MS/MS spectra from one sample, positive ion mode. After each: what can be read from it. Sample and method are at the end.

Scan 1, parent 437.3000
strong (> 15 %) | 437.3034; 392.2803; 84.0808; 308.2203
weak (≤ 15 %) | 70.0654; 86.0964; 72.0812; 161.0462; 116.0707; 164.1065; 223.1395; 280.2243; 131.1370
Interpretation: Neutral losses: CH3NO to 392.2803. Small ions: 116.0707 C5H10NO2+, 86.0964 C5H12N+, 84.0808 C5H10N+, 72.0812 C4H10N+, 70.0654 C4H8N+. Commonly read as 86.0964 (leucine or isoleucine immonium), 84.0808 (lysine or pipecolate immonium), 70.0654 (proline immonium), though other structures fit. RT 3.2 min.

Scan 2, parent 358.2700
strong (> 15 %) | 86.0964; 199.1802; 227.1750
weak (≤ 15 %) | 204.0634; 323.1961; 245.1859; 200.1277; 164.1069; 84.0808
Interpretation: Likely formula C18H35N3O4 ([M+H]+, ion C18H36N3O4+). Confidence 0.96. RT 3.2 min.
Possible structures for C18H35N3O4 [M+H]+ (probability): Leu-leu-leu, CC(C)CC(N)C(=O)NC(CC(C)C)C(=O)NC(CC(C)C)C(=O)O 0.15; Ile-Ile-Ile, CCC(C)C(N)C(=O)NC(C(=O)NC(C(=O)O)C(C)CC)C(C)CC 0.04; something else 0.81
Peaks: 245.1859 = C12H25N2O3+ (loss of C6H11NO); 227.1750 = C12H23N2O2+ (loss of C6H13NO2); 200.1277 = C10H18NO3+ (loss of C8H18N2O); 199.1802 = C11H23N2O+ (loss of C7H13NO3); 164.1069 = C10H14NO+ (loss of C8H22N2O3); 86.0964 = C5H12N+

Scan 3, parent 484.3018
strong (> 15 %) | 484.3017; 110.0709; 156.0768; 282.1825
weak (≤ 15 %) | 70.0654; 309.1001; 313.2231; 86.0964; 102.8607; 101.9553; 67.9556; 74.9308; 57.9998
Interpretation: Best ion formula, uncertain: C24H42N3O7+. Confidence 0.62. RT 3.2 min.
Peaks: 484.3017 = C24H42N3O7+ (precursor); 282.1825 = C16H26O4+•; 156.0768 = C6H10N3O2+; 110.0709 = C5H8N3+; 86.0964 = C5H12N+; 70.0654 = C4H8N+

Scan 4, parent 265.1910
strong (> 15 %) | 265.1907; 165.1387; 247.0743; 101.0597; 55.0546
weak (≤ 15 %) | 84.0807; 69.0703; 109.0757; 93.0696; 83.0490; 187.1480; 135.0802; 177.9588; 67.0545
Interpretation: Composition C15H25N2O2+; not identified further. A better scan would help confirm this. Confidence 0.92. RT 3.2 min.
Possible structures (probability): Ketobemidone, CCC(=O)C1(c2cccc(O)c2)CCN(C)CC1 as [M+NH4]+ 0.19; Methoxetamine, CCNC1(c2cccc(OC)c2)CCCCC1=O as [M+NH4]+ 0.10; Sophoranol, O=C1CCCC2C3CCCN4CCCC(O)(CN12)C34 as [M+H]+ 0.04; O=C1CCCC2(O)C3CCCN4CCCC(CN12)C34 as [M+H]+ 0.04; 6.beta.-Hydroxylupanine, O=C1CCCC2C3CC(C4CCCCN4C3)C(O)N12 as [M+H]+ 0.04; something else 0.59
Peaks: 265.1907 = C15H25N2O2+ (precursor); 187.1480 = C14H19+ (loss of CH6N2O2); 165.1387 = C10H17N2+ (loss of C5H8O2); 135.0802 = C9H11O+ (loss of C6H14N2O); 109.0757 = C6H9N2+ (loss of C9H16O2); 101.0597 = C5H9O2+ (loss of C10H16N2); 93.0696 = C7H9+ (loss of C8H16N2O2); 84.0807 = C5H10N+ (loss of C10H15NO2); 83.0490 = C5H7O+ (loss of C10H18N2O); 69.0703 = C5H9+ (loss of C10H16N2O2); 67.0545 = C5H7+ (loss of C10H18N2O2); 55.0546 = C4H7+

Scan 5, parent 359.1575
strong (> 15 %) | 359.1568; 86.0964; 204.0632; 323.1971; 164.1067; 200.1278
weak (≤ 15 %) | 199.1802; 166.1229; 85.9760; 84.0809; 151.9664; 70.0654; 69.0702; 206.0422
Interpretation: Likely formula C17H24N2O5 ([M+Na]+, ion C17H24N2NaO5+). A better scan would help confirm this. Confidence 0.72. RT 3.2 min.
Peaks: 359.1568 = C17H24N2NaO5+ (precursor); 206.0422 = C8H9NNaO4+ (loss of C9H15NO); 204.0632 = C9H11NNaO3+ (loss of C8H13NO2); 200.1278 = C10H18NO3+ (loss of C7H6NNaO2); 166.1229 = C10H16NO+ (loss of C7H8NNaO4); 164.1067 = C10H14NO+ (loss of C7H10NNaO4); 86.0964 = C5H12N+; 84.0809 = C5H10N+; 70.0654 = C4H8N+; 69.0702 = C5H9+

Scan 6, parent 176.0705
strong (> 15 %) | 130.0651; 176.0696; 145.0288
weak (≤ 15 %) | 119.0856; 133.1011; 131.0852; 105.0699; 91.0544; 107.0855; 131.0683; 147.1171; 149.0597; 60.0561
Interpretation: Likely Indole-3-acetic acid, O=C(O)Cc1c[nH]c2ccccc12 (C10H9NO2, [M+H]+). Class: Indoles and derivatives. Confidence 0.73. RT 3.2 min.
Possible structures for C10H9NO2 [M+H]+ (probability): Indole-3-acetic acid, O=C(O)Cc1c[nH]c2ccccc12 0.73; something else 0.27
Peaks: 176.0696 = C10H10NO2+ (precursor); 145.0288 = C9H5O2+ (loss of CH5N); 130.0651 = C9H8N+ indolylmethyl (quinolinium); 105.0699 = C8H9+ (loss of C2HNO2); 91.0544 = C7H7+ (loss of C3H3NO2)

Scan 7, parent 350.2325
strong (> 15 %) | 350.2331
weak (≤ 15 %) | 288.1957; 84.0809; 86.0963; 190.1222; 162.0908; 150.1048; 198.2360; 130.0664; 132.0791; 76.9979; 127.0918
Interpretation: Likely formula C20H31NO4 ([M+H]+, ion C20H32NO4+). Confidence 0.70. RT 3.2 min.
Peaks: 350.2331 = C20H32NO4+ (precursor); 288.1957 = C18H26NO2+ (loss of C2H6O2); 190.1222 = C12H16NO+ (loss of C8H16O3); 162.0908 = C10H12NO+ (loss of C10H20O3); 86.0963 = C5H12N+; 84.0809 = C5H10N+

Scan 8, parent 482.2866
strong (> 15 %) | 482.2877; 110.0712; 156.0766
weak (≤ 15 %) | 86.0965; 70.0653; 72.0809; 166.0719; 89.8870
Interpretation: Best ion formula, uncertain: C24H40N3O7+. A better scan would help confirm this. Confidence 0.75. RT 3.2 min.
Peaks: 482.2877 = C24H40N3O7+ (precursor); 156.0766 = C6H10N3O2+; 110.0712 = C5H8N3+; 86.0965 = C5H12N+; 72.0809 = C4H10N+; 70.0653 = C4H8N+

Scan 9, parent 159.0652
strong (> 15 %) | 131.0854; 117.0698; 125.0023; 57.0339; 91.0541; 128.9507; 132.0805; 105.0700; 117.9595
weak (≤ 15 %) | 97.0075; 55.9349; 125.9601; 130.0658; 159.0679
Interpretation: Best ion formula, uncertain: C7H11O4+. A better scan would help confirm this. RT 3.2 min.

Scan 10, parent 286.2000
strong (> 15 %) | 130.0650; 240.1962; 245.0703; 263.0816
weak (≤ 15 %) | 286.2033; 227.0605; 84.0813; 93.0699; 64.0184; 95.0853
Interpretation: Best ion formula, uncertain: C15H28NO4+. Class: Carboxylic acids and derivatives. Confidence 0.79. RT 3.2 min.
Peaks: 286.2033 = C15H28NO4+ (precursor); 240.1962 = C14H26NO2+ (loss of CH2O2); 130.0650 = C9H8N+ (loss of C6H20O4); 93.0699 = C7H9+ (loss of C8H19NO4); 84.0813 = C5H10N+; 64.0184 = C4H2N+

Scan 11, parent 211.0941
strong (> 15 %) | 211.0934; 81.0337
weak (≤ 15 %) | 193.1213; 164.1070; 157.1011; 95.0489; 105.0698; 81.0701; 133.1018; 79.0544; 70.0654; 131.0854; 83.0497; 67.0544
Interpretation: Small ions: 83.0497 C5H7O+, 81.0701 C6H9+, 70.0654 C4H8N+, 67.0544 C5H7+. Commonly read as 70.0654 (proline immonium), though other structures fit. RT 3.2 min.

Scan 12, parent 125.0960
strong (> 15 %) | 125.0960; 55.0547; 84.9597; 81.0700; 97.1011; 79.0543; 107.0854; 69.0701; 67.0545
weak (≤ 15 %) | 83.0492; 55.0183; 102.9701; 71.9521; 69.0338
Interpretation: Likely formula C8H12O ([M+H]+, ion C8H13O+). Confidence 0.79. RT 3.2 min.
Peaks: 125.0960 = C8H13O+ (precursor); 107.0854 = C8H11+ (loss of H2O); 97.1011 = C7H13+ (loss of CO); 83.0492 = C5H7O+ (loss of C3H6); 81.0700 = C6H9+ (loss of C2H4O); 79.0543 = C6H7+ (loss of C2H6O); 69.0701 = C5H9+ (loss of C3H4O); 69.0338 = C4H5O+ (loss of C4H8); 67.0545 = C5H7+ (loss of C3H6O); 55.0547 = C4H7+ (loss of C4H6O); 55.0183 = C3H3O+ (loss of C5H10)

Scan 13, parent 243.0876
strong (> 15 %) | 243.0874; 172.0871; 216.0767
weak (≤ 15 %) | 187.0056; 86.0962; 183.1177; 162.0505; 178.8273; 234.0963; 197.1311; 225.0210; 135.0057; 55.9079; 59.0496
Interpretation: [M+H]+ of C12H10N4O2; probably lumichrome, Cc1cc2nc3[nH]c(=O)[nH]c(=O)c3nc2cc1C or a near isomer. Class: Pteridines and derivatives. Confidence 0.83. RT 3.3 min.
Possible structures for C12H10N4O2 [M+H]+ (probability): lumichrome, Cc1cc2nc3[nH]c(=O)[nH]c(=O)c3nc2cc1C 0.33; 9,10-dimethylbenzo[g]pteridine-2,4-dione, Cc1cccc2nc3c(=O)[nH]c(=O)nc-3n(C)c12 0.04; Cc1cc(C)c2nc3c(=O)[nH][nH]c(=O)c3nc2c1 0.04; something else 0.59
Peaks: 243.0874 = C12H11N4O2+ (precursor); 216.0767 = C11H10N3O2+ (loss of HCN); 172.0871 = C10H10N3+ (loss of C2HNO2)

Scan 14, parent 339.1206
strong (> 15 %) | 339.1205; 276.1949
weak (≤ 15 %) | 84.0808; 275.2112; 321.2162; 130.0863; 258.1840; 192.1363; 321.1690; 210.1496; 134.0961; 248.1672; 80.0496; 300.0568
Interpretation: Small ions: 130.0863 C6H12NO2+, 84.0808 C5H10N+. Commonly read as 84.0808 (lysine or pipecolate immonium), though other structures fit. RT 3.3 min.

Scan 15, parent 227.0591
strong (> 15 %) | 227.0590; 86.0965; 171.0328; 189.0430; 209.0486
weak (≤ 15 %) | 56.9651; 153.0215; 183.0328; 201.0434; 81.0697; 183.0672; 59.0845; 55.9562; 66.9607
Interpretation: Likely metal adduct ion. A better scan would help confirm this. Confidence 0.95. RT 3.3 min.

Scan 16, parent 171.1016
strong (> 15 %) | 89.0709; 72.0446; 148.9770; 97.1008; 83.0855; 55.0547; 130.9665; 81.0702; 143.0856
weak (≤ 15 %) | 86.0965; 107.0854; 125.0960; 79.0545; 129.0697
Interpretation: Neutral losses: CH2O2 to 125.0960, CH2O2 + H2O to 107.0854, C2H2O3 to 97.1008. Small ions: 125.0960 C8H13O+, 107.0854 C8H11+, 97.1008 C7H13+, 83.0855 C6H11+, 81.0702 C6H9+, 79.0545 C6H7+, 55.0547 C4H7+. RT 3.3 min.

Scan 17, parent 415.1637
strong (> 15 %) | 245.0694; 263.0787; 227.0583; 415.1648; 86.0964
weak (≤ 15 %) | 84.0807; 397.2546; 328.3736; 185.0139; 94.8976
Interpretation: Small ions: 86.0964 C5H12N+, 84.0807 C5H10N+. Commonly read as 86.0964 (leucine or isoleucine immonium), though other structures fit. Tentative formulas, best first: C17H27N4O6S+ (score 0.11, explains 84%). RT 3.3 min.

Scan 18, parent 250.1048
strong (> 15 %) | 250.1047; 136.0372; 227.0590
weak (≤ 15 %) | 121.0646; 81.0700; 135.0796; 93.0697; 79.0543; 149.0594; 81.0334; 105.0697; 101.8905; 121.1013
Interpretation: Best ion formula, uncertain: C11H17NNaO4+. Confidence 0.57. RT 3.3 min.
Peaks: 250.1047 = C11H17NNaO4+ (precursor); 149.0594 = C9H9O2+ (loss of C2H8NNaO2); 136.0372 = C5H7NNaO2+ (loss of C6H10O2); 135.0796 = C9H11O+ (loss of C2H6NNaO3); 121.1013 = C9H13+ (loss of C2H4NNaO4); 121.0646 = C8H9O+ (loss of C3H8NNaO3); 105.0697 = C8H9+ (loss of C3H8NNaO4); 93.0697 = C7H9+ (loss of C4H8NNaO4); 81.0700 = C6H9+ (loss of C5H8NNaO4); 81.0334 = C5H5O+ (loss of C6H12NNaO3); 79.0543 = C6H7+ (loss of C5H10NNaO4)

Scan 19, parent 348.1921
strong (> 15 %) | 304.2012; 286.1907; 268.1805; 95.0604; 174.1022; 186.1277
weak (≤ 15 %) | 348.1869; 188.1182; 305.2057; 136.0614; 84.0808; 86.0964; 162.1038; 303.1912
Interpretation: Small ions: 174.1022 C10H12N3+, 95.0604 C5H7N2+. Tentative formulas, best first: C18H26N3O4+ (score 0.40, explains 86%). RT 3.3 min.

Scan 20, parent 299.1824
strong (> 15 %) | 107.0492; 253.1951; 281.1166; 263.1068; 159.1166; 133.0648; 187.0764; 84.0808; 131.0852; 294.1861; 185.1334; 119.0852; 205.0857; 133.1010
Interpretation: Small ions: 159.1166 C12H15+, 133.1010 C10H13+, 131.0852 C10H11+, 119.0852 C9H11+, 84.0808 C5H10N+. Commonly read as 84.0808 (lysine or pipecolate immonium), though other structures fit. RT 3.3 min.

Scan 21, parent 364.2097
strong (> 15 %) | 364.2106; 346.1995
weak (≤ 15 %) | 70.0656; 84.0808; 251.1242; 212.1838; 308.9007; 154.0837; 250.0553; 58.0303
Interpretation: Likely formula C18H31NO5 ([M+Na]+, ion C18H31NNaO5+). Confidence 0.77. RT 3.3 min.
Peaks: 364.2106 = C18H31NNaO5+ (precursor); 346.1995 = C18H29NNaO4+ (loss of H2O); 251.1242 = C12H20NaO4+ (loss of C6H11NO); 154.0837 = C6H13NNaO2+; 84.0808 = C5H10N+; 70.0656 = C4H8N+

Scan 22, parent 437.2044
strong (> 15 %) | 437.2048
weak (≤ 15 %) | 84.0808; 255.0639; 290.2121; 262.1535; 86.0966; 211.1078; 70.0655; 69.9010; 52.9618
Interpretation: Likely formula C23H30N2O5 ([M+Na]+, ion C23H30N2NaO5+). Class: Phenols. Another ion of the same compound would help confirm this. Confidence 0.82. RT 3.3 min.
Peaks: 437.2048 = C23H30N2NaO5+ (precursor); 290.2121 = C18H28NO2+ (loss of C5H2NNaO3); 255.0639 = C15H11O4+ (loss of C8H19N2NaO); 211.1078 = C10H15N2O3+; 86.0966 = C5H12N+; 84.0808 = C5H10N+; 70.0655 = C4H8N+

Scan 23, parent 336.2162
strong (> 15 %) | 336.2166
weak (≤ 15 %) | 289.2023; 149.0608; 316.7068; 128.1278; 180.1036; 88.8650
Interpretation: Composition C19H30NO4+; not identified further. A better scan would help confirm this. RT 3.4 min.

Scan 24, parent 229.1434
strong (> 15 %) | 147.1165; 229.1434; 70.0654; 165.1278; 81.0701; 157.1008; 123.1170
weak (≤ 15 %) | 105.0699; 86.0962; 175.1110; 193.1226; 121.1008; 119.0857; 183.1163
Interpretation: Neutral losses: 2 H2O to 193.1226, 3 H2O to 175.1110, CH2O2 + H2O to 165.1278. Small ions: 165.1278 C11H17O+, 123.1170 C9H15+, 121.1008 C9H13+, 86.0962 C5H12N+, 81.0701 C6H9+, 70.0654 C4H8N+. Commonly read as 70.0654 (proline immonium), though other structures fit. RT 3.4 min.

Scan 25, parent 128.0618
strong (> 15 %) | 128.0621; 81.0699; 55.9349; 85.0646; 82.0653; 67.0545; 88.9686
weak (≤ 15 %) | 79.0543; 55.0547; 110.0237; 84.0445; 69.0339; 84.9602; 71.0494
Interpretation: Small ions: 67.0545 C5H7+. RT 3.4 min.

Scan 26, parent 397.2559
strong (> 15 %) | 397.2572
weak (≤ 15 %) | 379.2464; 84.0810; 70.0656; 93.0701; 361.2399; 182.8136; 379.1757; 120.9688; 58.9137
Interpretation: Neutral losses: H2O to 379.2464. Small ions: 93.0701 C7H9+, 84.0810 C5H10N+, 70.0656 C4H8N+. Commonly read as 84.0810 (lysine or pipecolate immonium), 70.0656 (proline immonium), though other structures fit. RT 3.4 min.

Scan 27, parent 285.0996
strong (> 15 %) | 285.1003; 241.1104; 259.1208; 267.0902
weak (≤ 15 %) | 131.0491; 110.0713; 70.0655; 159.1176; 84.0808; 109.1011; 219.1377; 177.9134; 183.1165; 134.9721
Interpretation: Neutral losses: H2O to 267.0902, CO2 to 241.1104. Tentative formulas, best first: C12H18N2O4P+ (score 0.90, explains 65%). Top candidate: [M+H]+ of C12H17N2O4P. Under C12H18N2O4P+: fragments: 267.0902 C12H16N2O3P+, 131.0491 C9H7O+, 109.1011 C8H13+, 84.0808 C5H10N+, 70.0655 C4H8N+. RT 3.4 min.

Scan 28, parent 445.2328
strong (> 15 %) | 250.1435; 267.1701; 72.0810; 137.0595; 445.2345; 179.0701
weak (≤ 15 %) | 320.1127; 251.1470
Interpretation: [M+H]+ of C24H32N2O6; best candidate, uncertain: JBIR-94, COc1cc(CCC(=O)NCCCCNC(=O)CCc2ccc(O)c(OC)c2)ccc1O. Class: Phenols. Confidence 0.70. RT 3.4 min.
Possible structures for C24H32N2O6 [M+H]+ (probability): JBIR-94, COc1cc(CCC(=O)NCCCCNC(=O)CCc2ccc(O)c(OC)c2)ccc1O 0.70; something else 0.30
Peaks: 445.2345 = C24H33N2O6+ (precursor); 320.1127 = C16H18NO6+ (loss of C8H15N); 267.1701 = C14H23N2O3+ (loss of C10H10O3); 250.1435 = C14H20NO3+ (loss of C10H13NO3); 179.0701 = C10H11O3+; 137.0595 = C8H9O2+; 72.0810 = C4H10N+

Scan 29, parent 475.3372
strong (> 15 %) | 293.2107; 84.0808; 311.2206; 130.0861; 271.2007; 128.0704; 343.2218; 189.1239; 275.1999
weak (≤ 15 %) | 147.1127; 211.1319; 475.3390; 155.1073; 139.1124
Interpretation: Best ion formula, uncertain: C24H47N2O7+. Confidence 0.59. RT 3.4 min.
Peaks: 475.3390 = C24H47N2O7+ (precursor); 343.2218 = C17H31N2O5+ (loss of C7H16O2); 311.2206 = C18H31O4+ (loss of C6H16N2O3); 271.2007 = C14H27N2O3+; 211.1319 = C12H19O3+; 189.1239 = C8H17N2O3+; 155.1073 = C9H15O2+; 147.1127 = C6H15N2O2+; 139.1124 = C9H15O+; 130.0861 = C6H12NO2+; 128.0704 = C6H10NO2+; 84.0808 = C5H10N+

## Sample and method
Organism or sample type: Mus musculus
MS platform: Q Exactive
Preparation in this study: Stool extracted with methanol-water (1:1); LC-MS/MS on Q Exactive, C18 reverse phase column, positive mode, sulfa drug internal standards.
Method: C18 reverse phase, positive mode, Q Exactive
Strain: C57BL/6N
Extract: methanol-water (1:1)
Sleep: sleep deprivation
Latitude and longitude as deposited: 42.06 N, 87.67 W
Material: stool
Treatment: BBS (control)
Time: necropsy
Project: ONR Primary - Stool
